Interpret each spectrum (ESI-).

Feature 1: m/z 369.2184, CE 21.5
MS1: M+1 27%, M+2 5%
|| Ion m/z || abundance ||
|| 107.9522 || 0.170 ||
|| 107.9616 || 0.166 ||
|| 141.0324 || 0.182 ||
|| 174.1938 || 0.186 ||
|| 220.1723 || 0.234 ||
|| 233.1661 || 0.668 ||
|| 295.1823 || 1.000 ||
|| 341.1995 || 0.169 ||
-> Tentative composition C22H29N2O3-. A better scan would help confirm this. Eluted at 538 s.
Fragment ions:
  233.1661 C14H21N2O-
  295.1823 C19H23N2O- loss of C3H6O2
  341.1995 C21H27NO3-•

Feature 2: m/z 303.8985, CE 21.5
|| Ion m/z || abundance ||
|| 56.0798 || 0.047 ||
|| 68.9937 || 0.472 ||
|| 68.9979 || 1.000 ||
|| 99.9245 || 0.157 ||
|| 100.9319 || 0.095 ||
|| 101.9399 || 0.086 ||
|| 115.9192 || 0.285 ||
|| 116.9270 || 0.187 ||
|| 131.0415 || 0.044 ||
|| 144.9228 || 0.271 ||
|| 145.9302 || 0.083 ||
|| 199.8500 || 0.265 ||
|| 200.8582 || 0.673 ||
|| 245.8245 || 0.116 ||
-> Reads as inorganic or metal-containing ion. Eluted at 537 s.

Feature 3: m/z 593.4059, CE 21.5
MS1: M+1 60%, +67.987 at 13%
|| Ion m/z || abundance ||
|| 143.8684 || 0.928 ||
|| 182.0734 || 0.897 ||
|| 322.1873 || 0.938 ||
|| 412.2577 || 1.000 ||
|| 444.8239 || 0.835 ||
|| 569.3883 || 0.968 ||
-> The ion is C34H57O8-. A better scan would help confirm this. Some main peaks are unassigned, so the spectrum may be mixed. Eluted at 537 s.

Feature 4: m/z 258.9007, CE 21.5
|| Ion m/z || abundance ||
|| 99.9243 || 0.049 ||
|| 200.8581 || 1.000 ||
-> Reads as inorganic or metal-containing ion. A better scan would help confirm this. Eluted at 538 s.

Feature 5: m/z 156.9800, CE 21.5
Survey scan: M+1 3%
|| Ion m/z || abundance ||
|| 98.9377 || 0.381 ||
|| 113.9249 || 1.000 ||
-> Reads as inorganic or metal-containing ion. Eluted at 538 s.

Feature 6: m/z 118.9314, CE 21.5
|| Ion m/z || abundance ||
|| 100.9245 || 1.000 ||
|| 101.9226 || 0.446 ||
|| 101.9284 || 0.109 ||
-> Reads as inorganic or metal-containing ion. The spectrum may be mixed. Eluted at 539 s.

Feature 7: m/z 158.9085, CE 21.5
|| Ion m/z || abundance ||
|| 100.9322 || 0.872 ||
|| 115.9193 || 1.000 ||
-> Reads as inorganic or metal-containing ion. The spectrum may be mixed. Eluted at 537 s.

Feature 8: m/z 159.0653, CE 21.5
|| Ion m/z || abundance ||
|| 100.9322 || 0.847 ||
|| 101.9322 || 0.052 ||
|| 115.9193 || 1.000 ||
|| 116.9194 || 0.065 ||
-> Reads as inorganic or metal-containing ion. The spectrum may be mixed. Eluted at 537 s.

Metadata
Sample origin: Solanum lycopersicum
Instrument: Thermo Q Exactive Plus Orbitrap
Treatment: hypoxia (48 h waterlogging)
Method: C30 reversed phase, negative mode
Extract: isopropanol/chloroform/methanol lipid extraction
Material: roots
Strain: Moneymaker
This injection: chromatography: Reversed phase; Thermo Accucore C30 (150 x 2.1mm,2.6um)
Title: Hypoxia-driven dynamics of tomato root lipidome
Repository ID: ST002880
